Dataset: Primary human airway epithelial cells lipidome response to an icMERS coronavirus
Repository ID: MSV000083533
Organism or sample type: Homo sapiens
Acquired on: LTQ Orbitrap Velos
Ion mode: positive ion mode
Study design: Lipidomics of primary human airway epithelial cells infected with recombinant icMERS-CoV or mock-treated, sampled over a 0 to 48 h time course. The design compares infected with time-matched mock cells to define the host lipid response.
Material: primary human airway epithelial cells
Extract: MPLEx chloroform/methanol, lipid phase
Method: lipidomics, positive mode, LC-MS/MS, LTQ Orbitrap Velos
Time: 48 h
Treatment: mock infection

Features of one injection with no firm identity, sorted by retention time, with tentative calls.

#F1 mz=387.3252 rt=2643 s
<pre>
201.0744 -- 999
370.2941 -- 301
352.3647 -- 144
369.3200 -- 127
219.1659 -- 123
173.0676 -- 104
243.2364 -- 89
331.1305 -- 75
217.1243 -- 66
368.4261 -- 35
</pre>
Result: Best ion formula, uncertain: C26H43O2+. Much of the strong signal is not assigned to this ion.

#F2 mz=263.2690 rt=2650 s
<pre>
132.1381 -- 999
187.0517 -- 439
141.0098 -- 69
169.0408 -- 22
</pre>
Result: Best ion formula, uncertain: C14H35N2O2+.

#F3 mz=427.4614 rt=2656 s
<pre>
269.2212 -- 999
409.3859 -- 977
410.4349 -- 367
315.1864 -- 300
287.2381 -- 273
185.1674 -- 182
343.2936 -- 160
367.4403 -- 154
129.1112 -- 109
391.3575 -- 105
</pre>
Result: Mass differences fit NH3 to 410.4349, C2H4O2 to 367.4403.

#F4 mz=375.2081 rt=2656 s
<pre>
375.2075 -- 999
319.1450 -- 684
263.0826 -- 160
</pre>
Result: Mass differences fit C4H8 to 319.1450. Candidate ion formulas, none certain: C22H32O3P+ (score 0.27, explains 95%); C23H32ClO2+ (score 0.12, explains 95%); C24H27N2O2+ (score 0.10, explains 100%).

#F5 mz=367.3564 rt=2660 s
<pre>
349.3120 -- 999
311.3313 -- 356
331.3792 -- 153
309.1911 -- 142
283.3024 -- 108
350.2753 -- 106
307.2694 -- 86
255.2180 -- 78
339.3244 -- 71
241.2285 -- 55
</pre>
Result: Fragments: 339.3244 C22H43O2+, 311.3313 C21H43O+. Best ion formula, uncertain: C24H47O2+. Much of the strong signal is not assigned to this ion.

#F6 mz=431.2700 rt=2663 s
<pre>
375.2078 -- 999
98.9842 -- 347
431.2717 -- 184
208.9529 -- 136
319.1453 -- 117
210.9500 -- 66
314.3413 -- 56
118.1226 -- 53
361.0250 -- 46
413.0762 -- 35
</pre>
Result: Mass differences fit C4H8 to 375.2078. By mass alone: 118.1226 C6H16NO+.

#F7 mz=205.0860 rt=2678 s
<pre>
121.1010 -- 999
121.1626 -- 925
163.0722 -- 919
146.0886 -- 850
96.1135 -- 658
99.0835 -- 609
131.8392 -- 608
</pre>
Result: Best ion formula, uncertain: C12H13O3+.

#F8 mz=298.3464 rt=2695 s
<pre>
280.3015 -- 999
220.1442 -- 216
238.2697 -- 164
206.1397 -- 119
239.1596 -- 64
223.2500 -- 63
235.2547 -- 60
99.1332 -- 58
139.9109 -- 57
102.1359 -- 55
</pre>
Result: Best ion formula, uncertain: C20H44N+. Much of the strong signal is not assigned to this ion.
